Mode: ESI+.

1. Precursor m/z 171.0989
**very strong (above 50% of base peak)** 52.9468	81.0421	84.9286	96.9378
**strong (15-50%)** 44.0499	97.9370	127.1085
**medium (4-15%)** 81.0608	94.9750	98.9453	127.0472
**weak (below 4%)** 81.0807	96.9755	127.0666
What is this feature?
Losses from the precursor: CO2 to 127.1085.

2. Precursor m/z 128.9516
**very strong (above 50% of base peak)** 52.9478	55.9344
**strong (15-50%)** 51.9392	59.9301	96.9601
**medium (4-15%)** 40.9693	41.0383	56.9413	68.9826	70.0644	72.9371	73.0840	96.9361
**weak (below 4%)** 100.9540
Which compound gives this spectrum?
Likely inorganic or metal-containing ion. (p = 0.80).

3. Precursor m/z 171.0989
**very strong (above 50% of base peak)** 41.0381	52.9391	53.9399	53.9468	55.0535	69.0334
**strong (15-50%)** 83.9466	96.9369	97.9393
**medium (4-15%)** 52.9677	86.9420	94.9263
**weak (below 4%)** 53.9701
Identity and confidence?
Low-mass fragments fit 55.0535 C4H7+.

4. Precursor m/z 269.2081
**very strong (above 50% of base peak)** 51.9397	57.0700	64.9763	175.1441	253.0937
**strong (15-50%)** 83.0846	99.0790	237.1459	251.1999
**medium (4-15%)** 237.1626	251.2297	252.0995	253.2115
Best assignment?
Low-mass fragments fit 57.0700 C4H9+.

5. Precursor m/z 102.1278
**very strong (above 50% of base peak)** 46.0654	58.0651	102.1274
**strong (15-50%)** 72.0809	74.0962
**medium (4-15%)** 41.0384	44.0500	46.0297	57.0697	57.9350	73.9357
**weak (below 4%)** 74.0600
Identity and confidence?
[M+H]+ of C6H15N, probably Triethylamine, CCN(CC)CC. Likely class: Organonitrogen compounds. (p = 0.80).
Peaks: 41.0384: C3H5+; 44.0500: C2H6N+; 46.0654: C2H8N+; 57.0697: C4H9+; 58.0651: C3H8N+; 72.0809: C4H10N+; 74.0962: C4H12N+; 102.1274: C6H16N+ precursor
Candidates for C6H15N [M+H]+, with the chance of each: Triethylamine, CCN(CC)CC: 0.80; none of these: 0.20

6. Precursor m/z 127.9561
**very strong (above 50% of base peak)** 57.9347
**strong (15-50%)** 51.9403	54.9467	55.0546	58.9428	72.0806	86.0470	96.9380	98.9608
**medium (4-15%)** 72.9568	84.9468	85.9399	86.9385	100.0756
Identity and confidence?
Likely inorganic or metal-containing ion. (p = 0.80).

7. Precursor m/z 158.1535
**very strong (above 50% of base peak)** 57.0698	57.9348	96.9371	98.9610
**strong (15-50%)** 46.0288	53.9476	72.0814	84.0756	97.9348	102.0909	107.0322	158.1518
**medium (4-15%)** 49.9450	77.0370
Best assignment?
Best ion formula, uncertain: C9H20NO+. This spectrum alone may not be enough to confirm it. Much of the strong signal is not assigned to this ion.

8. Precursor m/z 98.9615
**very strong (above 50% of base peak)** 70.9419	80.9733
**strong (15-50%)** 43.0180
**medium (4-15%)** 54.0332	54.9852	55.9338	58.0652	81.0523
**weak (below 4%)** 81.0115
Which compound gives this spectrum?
Likely inorganic or metal-containing ion. (p = 0.80).

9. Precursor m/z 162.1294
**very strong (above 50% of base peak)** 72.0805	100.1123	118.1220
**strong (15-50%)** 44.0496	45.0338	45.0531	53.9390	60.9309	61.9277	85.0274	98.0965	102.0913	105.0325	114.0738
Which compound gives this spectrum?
Low-mass fragments fit 100.1123 C6H14N+, 72.0805 C4H10N+, 44.0496 C2H6N+.

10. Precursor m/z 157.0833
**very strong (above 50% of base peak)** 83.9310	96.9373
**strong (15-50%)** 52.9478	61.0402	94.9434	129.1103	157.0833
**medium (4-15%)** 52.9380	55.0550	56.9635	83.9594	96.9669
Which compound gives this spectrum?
Likely inorganic or metal-containing ion. (p = 0.80).

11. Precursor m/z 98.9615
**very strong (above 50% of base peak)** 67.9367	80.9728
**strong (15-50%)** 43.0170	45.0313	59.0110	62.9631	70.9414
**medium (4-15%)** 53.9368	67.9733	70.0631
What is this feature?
Likely inorganic or metal-containing ion. (p = 0.80).

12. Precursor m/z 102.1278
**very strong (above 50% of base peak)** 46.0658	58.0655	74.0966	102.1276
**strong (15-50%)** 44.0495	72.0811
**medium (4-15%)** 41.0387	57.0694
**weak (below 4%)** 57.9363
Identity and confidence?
[M+H]+ of C6H15N, probably Triethylamine, CCN(CC)CC. Likely class: Organonitrogen compounds. (p = 0.80).
Peaks: 41.0387: C3H5+; 44.0495: C2H6N+; 46.0658: C2H8N+; 57.0694: C4H9+; 58.0655: C3H8N+; 72.0811: C4H10N+; 74.0966: C4H12N+; 102.1276: C6H16N+ precursor
Candidates for C6H15N [M+H]+, with the chance of each: Triethylamine, CCN(CC)CC: 0.80; none of these: 0.20

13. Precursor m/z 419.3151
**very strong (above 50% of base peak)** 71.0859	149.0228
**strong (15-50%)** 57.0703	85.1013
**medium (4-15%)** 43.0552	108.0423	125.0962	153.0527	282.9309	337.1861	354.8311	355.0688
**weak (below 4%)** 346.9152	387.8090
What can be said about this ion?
Tentative formulas, best first: C26H43O4+ (score 0.83, explains 59%). If right, neutral C26H42O4, [M+H]+. Assuming C26H43O4+: fragments: 149.0228 C8H5O3+, 125.0962 C8H13O+, 85.1013 C6H13+, 71.0859 C5H11+, 57.0703 C4H9+. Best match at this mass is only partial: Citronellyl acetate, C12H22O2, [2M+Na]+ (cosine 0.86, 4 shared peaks).

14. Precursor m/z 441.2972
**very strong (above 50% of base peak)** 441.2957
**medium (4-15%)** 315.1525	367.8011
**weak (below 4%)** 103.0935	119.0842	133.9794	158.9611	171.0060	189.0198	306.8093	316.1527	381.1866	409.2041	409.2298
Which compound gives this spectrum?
Best ion formula, uncertain: C26H42NaO4+.

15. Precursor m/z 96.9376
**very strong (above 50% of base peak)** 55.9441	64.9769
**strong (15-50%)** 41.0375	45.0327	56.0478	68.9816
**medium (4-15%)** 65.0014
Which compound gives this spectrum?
Unassigned.

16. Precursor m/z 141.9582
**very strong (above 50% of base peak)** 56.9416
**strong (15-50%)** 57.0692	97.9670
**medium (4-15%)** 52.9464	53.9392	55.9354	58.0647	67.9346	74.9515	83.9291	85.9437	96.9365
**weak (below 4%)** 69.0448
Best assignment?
Likely inorganic or metal-containing ion. (p = 0.80).

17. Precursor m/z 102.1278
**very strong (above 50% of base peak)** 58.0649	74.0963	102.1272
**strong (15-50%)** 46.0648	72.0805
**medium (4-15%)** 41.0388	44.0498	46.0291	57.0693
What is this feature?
[M+H]+ of C6H15N, probably Triethylamine, CCN(CC)CC. Likely class: Organonitrogen compounds. (p = 0.80).
Peaks: 41.0388: C3H5+; 44.0498: C2H6N+; 46.0648: C2H8N+; 57.0693: C4H9+; 58.0649: C3H8N+; 72.0805: C4H10N+; 74.0963: C4H12N+; 102.1272: C6H16N+ precursor
Candidates for C6H15N [M+H]+, with the chance of each: Triethylamine, CCN(CC)CC: 0.80; none of these: 0.20

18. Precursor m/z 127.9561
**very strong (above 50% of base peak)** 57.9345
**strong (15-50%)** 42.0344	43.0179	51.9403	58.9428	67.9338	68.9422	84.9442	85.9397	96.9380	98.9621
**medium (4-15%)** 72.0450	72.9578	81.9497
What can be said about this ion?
Likely inorganic or metal-containing ion. (p = 0.80).

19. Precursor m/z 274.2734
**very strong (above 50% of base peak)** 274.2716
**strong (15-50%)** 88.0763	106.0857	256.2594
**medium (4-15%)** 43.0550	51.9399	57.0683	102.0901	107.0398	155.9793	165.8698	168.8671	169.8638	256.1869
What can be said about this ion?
[M+H]+ of C16H35NO2; a weak lead is Lauryldiethanolamine, CCCCCCCCCCCCN(CCO)CCO or something close to it. (p = 0.56).
Peaks: 43.0550: C3H7+; 88.0763: C4H10NO+; 102.0901: C5H12NO+; 106.0857: C4H12NO2+; 274.2716: C16H36NO2+ precursor
Candidates, with the chance of each: Lauryldiethanolamine, CCCCCCCCCCCCN(CCO)CCO as [M+H]+: 0.56; Palmitic acid, CCCCCCCCCCCCCCCC(=O)O as [M+NH4]+: 0.37; none of these: 0.07

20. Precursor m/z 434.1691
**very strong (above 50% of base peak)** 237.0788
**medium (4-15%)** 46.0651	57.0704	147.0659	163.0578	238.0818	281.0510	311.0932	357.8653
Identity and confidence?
Low-mass fragments fit 57.0704 C4H9+, 46.0651 C2H8N+.

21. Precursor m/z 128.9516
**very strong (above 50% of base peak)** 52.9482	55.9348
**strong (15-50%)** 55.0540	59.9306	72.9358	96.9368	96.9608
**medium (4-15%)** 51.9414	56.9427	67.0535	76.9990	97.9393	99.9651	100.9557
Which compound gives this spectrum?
Likely inorganic or metal-containing ion. (p = 0.80).

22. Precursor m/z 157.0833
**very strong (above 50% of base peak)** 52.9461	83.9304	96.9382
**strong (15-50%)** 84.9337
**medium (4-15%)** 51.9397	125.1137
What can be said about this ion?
Likely inorganic or metal-containing ion. (p = 0.80).

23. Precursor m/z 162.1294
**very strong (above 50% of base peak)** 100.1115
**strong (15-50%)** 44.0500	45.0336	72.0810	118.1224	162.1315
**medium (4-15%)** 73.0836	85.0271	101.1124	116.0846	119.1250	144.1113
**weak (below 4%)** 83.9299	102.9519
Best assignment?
Low-mass fragments fit 100.1115 C6H14N+, 72.0810 C4H10N+, 44.0500 C2H6N+.

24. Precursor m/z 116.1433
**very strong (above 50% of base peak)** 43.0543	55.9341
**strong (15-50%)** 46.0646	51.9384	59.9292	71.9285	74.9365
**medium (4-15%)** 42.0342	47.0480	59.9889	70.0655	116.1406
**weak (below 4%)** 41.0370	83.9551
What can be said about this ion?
Ion C7H18N+, likely [M+H]+ of C7H17N; structure open. Much of the strong signal is not assigned to this ion.

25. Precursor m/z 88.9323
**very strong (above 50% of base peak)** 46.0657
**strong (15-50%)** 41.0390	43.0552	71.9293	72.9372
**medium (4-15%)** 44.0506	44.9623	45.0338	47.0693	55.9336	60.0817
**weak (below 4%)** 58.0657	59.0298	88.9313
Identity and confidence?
Likely iron adduct ion: FeHO2+. (p = 0.97).

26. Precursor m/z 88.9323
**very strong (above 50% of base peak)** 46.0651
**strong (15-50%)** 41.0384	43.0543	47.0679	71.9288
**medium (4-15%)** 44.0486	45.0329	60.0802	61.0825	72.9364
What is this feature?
Likely iron adduct ion: FeHO2+. (p = 0.97).

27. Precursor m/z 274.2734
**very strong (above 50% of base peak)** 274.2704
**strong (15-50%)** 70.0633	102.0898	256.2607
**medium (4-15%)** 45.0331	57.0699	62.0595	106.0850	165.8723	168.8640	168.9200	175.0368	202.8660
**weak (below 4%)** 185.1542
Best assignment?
Low-mass fragments fit 106.0850 C4H12NO2+, 62.0595 C2H8NO+, 57.0699 C4H9+, 45.0331 C2H5O+.

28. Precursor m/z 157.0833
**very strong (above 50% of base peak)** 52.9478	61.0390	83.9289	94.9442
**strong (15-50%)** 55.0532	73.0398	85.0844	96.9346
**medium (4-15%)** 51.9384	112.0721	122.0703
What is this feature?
Likely inorganic or metal-containing ion. This scan alone may not settle the call. (p = 0.78).

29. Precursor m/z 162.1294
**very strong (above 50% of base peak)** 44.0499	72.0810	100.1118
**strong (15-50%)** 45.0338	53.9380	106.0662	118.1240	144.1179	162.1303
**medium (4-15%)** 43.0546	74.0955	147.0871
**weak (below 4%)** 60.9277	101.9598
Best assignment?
Losses from the precursor: H2O to 144.1179, C4H8 to 106.0662. Low-mass fragments fit 100.1118 C6H14N+, 74.0955 C4H12N+, 72.0810 C4H10N+, 44.0499 C2H6N+, 43.0546 C3H7+.

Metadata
Organism or sample type: Homo sapiens
MS platform: 6545 Q-TOF LC/MS
Study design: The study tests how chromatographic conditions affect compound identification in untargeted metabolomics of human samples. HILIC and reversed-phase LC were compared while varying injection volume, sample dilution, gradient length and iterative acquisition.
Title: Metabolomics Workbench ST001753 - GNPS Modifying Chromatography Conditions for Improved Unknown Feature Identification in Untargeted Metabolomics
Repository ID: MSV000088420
